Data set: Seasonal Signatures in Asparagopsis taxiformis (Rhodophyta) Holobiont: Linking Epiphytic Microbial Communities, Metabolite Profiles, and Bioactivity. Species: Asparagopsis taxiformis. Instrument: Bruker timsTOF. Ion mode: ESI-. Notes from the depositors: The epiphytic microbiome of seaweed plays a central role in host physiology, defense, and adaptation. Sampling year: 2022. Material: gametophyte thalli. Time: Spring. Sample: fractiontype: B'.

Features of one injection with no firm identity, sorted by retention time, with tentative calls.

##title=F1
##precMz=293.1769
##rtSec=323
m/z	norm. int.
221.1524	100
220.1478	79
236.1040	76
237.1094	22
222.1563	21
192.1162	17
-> Composition C17H25O4-; not identified further. This scan alone may not settle the call.

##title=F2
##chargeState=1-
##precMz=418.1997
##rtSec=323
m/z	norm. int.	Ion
418.2004	100	precursor
163.0879	48	C9H11N2O-
190.0976	47	C8H10N6-•
199.0982	26	C11H11N4-
201.1142	25	C11H13N4-
310.1331	22
191.1019	16
116.9267	14
126.9052	14
174.0702	13
-> Ion C22H24N7O2-, likely [M-H]- of C22H25N7O2; structure open.

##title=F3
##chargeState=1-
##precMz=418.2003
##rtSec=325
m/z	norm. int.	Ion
190.0975	100	C8H10N6-•
418.1984	97	precursor
163.0865	70	C7H9N5-•
310.1314	39	C16H16N5O2-
252.0925	31
199.1042	28
201.1110	24	C6H13N6O2-
161.0733	22
126.9052	19
188.0830	16	C10H10N3O-
-> Ion C22H24N7O2-, likely [M-H]- of C22H25N7O2; structure open.

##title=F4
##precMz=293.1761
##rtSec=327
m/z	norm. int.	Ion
221.1551	100	C14H21O2- (loss of C3H4O2)
220.1472	56	C14H20O2-•
236.1060	55	C13H16O4-•
222.1579	15
237.1105	6
192.1139	4
-> [M-H]- of C17H26O4; a weak lead is CC(C)(C)C1=CC(O)(CCC(=O)O)C=C(C(C)(C)C)C1=O or something close to it.
Possible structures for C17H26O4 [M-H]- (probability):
CC(C)(C)C1=CC(O)(CCC(=O)O)C=C(C(C)(C)C)C1=O: 44%
2-(3,5-ditert-butyl-4-hydroxyphenoxy)propanoic acid, CC(Oc1cc(C(C)(C)C)c(O)c(C(C)(C)C)c1)C(=O)O: 10%
something else: 46%

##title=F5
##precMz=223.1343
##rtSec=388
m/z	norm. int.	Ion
166.0643	100	C9H10O3-•
195.1400	55	C12H19O2- (loss of CO)
223.1344	38	precursor
167.0735	24
138.9124	18
167.0641	17
156.9420	13
116.9524	11
-> Ion C13H19O3-, likely [M-H]- of C13H20O3; structure open. This scan alone may not settle the call.

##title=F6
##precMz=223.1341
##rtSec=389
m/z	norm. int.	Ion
166.0644	100	C9H10O3-•
195.1411	46
196.1435	26
223.1359	24	precursor
167.0665	14
-> Ion C13H19O3-, likely [M-H]- of C13H20O3; structure open. This scan alone may not settle the call.

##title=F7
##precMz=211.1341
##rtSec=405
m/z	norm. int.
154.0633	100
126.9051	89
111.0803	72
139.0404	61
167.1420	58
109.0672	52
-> Composition C12H19O3-; not identified further. This scan alone may not settle the call.

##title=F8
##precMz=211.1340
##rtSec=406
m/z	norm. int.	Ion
167.1433	100	C11H19O- (loss of CO2)
126.9063	52
109.0657	47	C7H9O-
154.0639	35	C8H10O3-•
139.0396	29	C7H7O3- (loss of C5H12)
140.0431	20
111.0840	18
151.1124	17	C10H15O- (loss of C2H4O2)
-> Composition C12H19O3-; not identified further. This scan alone may not settle the call.

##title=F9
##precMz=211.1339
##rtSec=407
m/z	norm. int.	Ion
167.1426	100
154.0627	64	C8H10O3-•
109.0655	53	C7H9O-
139.0396	42	C7H7O3- (loss of C5H12)
111.0821	38	C7H11O-
109.0509	14
-> Ion C12H19O3-, likely [M-H]- of C12H20O3; structure open. This scan alone may not settle the call.

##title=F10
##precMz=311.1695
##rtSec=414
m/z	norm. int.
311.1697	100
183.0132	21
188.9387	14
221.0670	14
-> Composition C17H27O3S-; not identified further. This scan alone may not settle the call.

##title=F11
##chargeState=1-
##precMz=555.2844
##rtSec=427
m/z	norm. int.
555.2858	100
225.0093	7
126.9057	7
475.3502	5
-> Composition C25H47O11S-; not identified further. This scan alone may not settle the call.

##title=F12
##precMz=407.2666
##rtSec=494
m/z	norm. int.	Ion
389.2549	100	C20H37O7- (loss of H2O)
407.2650	50	precursor
390.2588	28
391.2492	14
-> Best ion formula, uncertain: C20H39O8-. This scan alone may not settle the call.

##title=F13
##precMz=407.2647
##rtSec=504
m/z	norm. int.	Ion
389.2548	100	C20H37O7- (loss of H2O)
407.2654	62	precursor
390.2608	19
152.9679	6	C2HO8-
390.2421	6
-> Best ion formula, uncertain: C20H39O8-. This scan alone may not settle the call.

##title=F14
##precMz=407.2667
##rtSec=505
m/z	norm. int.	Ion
389.2545	100	C20H37O7- (loss of H2O)
390.2588	39
407.2618	30	precursor
391.2328	12	C19H35O8- (loss of CH4)
391.2510	9
-> Best ion formula, uncertain: C20H39O8-. This scan alone may not settle the call.

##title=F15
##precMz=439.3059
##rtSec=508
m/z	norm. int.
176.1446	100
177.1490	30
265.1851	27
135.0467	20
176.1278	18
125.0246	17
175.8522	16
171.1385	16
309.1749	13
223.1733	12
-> Composition C25H43O6-; not identified further. This scan alone may not settle the call. Much of the strong signal is not assigned to this ion.

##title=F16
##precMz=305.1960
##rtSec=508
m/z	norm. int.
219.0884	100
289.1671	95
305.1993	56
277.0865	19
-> Best ion formula, uncertain: C15H29O6-. This scan alone may not settle the call.

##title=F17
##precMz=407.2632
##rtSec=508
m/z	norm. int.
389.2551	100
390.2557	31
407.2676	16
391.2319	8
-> Best ion formula, uncertain: C24H39O3S-. This scan alone may not settle the call.

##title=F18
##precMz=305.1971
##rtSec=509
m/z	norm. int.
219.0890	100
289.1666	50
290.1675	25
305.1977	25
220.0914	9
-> Best ion formula, uncertain: C15H29O6-. This scan alone may not settle the call.

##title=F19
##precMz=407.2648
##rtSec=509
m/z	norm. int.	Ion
389.2559	100	C20H37O7- (loss of H2O)
407.2657	40	precursor
390.2562	32
391.2342	9	C19H35O8- (loss of CH4)
391.2559	8
152.9678	6	C2HO8-
-> Best ion formula, uncertain: C20H39O8-. This scan alone may not settle the call.

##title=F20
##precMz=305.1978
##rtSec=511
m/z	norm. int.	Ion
219.0873	100	C9H15O6- (loss of C6H14)
289.1667	58	C14H25O6- (loss of CH4)
305.1962	27	precursor
220.0915	17
-> Best ion formula, uncertain: C15H29O6-. This scan alone may not settle the call.

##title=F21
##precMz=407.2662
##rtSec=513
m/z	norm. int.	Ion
389.2538	100	C20H37O7- (loss of H2O)
407.2671	44	precursor
390.2550	37
391.2587	9
265.1560	8
-> Best ion formula, uncertain: C20H39O8-. This scan alone may not settle the call.

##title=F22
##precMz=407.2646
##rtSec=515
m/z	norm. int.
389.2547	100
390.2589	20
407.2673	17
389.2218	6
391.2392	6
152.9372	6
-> Best ion formula, uncertain: C24H39O3S-. This scan alone may not settle the call.

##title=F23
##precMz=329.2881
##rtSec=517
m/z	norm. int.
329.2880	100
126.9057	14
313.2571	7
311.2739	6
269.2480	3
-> Best ion formula, uncertain: C20H41OS-. This scan alone may not settle the call.

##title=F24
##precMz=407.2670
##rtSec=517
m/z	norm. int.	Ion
389.2548	100	C20H37O7- (loss of H2O)
407.2644	40	precursor
390.2538	19
152.9676	7	C2HO8-
391.2611	6
391.2487	6
-> Best ion formula, uncertain: C20H39O8-. This scan alone may not settle the call.

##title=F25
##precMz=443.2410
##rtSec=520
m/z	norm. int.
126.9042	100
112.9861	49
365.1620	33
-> Best ion formula, uncertain: C24H34F3O4-. This ion alone may not settle the call. Much of the strong signal is not assigned to this ion.

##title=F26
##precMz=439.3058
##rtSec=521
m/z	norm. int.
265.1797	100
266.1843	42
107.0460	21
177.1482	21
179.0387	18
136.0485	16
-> Best ion formula, uncertain: C25H43O6-. This scan alone may not settle the call.

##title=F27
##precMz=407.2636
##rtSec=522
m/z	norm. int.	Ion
389.2559	100	C20H37O7- (loss of H2O)
390.2578	56
407.2666	46	precursor
126.9053	9
391.2569	8
-> Best ion formula, uncertain: C20H39O8-. This scan alone may not settle the call.

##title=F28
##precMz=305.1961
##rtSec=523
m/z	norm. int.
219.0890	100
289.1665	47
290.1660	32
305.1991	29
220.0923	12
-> Best ion formula, uncertain: C15H29O6-. This scan alone may not settle the call.

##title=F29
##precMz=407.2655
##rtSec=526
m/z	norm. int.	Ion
389.2546	100	C20H37O7- (loss of H2O)
407.2674	68	precursor
390.2534	37
391.2531	10
311.2384	10
-> Best ion formula, uncertain: C20H39O8-. This scan alone may not settle the call.

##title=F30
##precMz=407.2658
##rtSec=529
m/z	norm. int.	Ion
389.2550	100	C20H37O7- (loss of H2O)
390.2585	20
407.2661	18	precursor
388.2729	5
327.1849	4
391.2618	4
-> Best ion formula, uncertain: C20H39O8-. This scan alone may not settle the call.
